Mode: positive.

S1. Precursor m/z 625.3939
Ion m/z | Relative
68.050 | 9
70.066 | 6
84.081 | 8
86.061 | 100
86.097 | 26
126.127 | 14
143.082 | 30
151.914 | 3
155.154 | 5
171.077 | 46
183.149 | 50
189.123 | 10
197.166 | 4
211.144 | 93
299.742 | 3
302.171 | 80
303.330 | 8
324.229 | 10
Low-mass fragments fit 171.077 C7H11N2O3+, 143.082 C6H11N2O2+, 86.097 C5H12N+, 86.061 C4H8NO+, 84.081 C5H10N+, 70.066 C4H8N+, 68.050 C4H6N+. Often a marker: 86.097 (leucine or isoleucine immonium); isomers are possible. Formula: undetermined. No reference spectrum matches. RT = 156 s

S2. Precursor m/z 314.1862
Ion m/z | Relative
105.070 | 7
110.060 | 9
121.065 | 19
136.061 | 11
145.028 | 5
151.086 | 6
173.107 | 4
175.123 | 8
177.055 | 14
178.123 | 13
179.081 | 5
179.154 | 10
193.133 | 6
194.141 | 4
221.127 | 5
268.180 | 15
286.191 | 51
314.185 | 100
Precursor loses CO to 286.191, CH2O2 to 268.180. Low-mass fragments fit 173.107 C11H13N2+, 121.065 C8H9O+, 110.060 C6H8NO+, 105.070 C8H9+. Formula: undetermined. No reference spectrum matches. RT = 156 s

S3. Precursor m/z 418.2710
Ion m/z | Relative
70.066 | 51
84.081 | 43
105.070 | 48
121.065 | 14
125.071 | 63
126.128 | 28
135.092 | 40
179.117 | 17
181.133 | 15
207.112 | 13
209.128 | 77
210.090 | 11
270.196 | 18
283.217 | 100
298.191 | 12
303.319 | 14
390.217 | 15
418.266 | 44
Low-mass fragments fit 135.092 C8H11N2+, 126.128 C8H16N+, 125.071 C6H9N2O+, 121.065 C8H9O+, 105.070 C8H9+, 84.081 C5H10N+, 70.066 C4H8N+. Often a marker: 84.081 (lysine or pipecolate immonium), 70.066 (proline immonium); isomers are possible. Formula: undetermined. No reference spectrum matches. RT = 156 s

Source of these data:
Sample origin: Staphylococcus
Acquired on: Q Exactive HF
Preparation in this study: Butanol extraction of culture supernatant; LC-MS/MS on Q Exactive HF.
Medium: BHI
Data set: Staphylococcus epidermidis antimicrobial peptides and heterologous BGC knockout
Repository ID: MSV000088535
